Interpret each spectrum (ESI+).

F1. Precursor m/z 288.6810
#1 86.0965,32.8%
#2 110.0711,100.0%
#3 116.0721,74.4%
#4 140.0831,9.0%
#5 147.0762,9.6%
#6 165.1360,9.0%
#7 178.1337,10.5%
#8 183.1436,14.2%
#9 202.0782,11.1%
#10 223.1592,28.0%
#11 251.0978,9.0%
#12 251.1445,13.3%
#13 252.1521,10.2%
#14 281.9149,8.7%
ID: Small ions: 86.0965 C5H12N+. tR 4.8 min.

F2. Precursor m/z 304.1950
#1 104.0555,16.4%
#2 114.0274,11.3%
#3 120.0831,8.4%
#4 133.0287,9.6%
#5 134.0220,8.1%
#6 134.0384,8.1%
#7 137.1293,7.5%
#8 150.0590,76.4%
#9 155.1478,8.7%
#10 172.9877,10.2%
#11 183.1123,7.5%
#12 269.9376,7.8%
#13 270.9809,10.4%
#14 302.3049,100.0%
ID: Ion formula probably C15H30NO3S+. Some main peaks are unassigned, so the spectrum may be mixed. tR 4.2 min.

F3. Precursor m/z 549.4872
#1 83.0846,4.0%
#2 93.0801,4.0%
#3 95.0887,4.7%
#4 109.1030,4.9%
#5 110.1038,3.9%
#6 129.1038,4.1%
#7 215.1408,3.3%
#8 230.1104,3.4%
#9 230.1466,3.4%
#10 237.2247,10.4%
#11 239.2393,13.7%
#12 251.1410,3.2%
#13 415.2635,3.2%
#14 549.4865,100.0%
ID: Small ions: 83.0846 C6H11+. tR 6.6 min.

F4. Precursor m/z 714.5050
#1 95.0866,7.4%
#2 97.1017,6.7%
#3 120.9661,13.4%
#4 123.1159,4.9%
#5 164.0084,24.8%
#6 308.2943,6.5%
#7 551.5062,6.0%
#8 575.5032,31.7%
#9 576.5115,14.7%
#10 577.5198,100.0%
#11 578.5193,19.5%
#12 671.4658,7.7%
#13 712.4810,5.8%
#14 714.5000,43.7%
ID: Likely the lipid PE 32:0 (C37H74NO8P, [M+Na]+). Estimated probability 0.81. tR 8.1 min.
Fragment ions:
714.5000 precursor
671.4658 C35H69NaO8P+
576.5115 C33H71NO4P+
575.5032 C35H68NaO4+
551.5062 C35H67O4+
164.0084 C2H8NNaO4P+
123.1159 C9H15+
97.1017 C7H13+
95.0866 C7H11+

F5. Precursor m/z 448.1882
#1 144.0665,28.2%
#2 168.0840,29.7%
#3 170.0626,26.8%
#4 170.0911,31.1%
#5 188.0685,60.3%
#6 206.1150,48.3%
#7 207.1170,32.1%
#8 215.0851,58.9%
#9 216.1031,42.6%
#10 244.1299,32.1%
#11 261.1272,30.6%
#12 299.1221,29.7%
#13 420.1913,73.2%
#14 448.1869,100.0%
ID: Mass differences fit CO to 420.1913. Small ions: 144.0665 C6H10NO3+. tR 3.4 min.

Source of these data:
Sample origin: Escherichia coli
Acquired on: maXis 4G
Preparation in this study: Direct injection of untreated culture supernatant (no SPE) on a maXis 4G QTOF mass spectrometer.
Material: culture supernatant
Method: direct injection, maXis 4G
Setting: American Gut bloom isolates
Extract: untreated, no SPE
Project: AMG Bloom Attack untreated supernatant
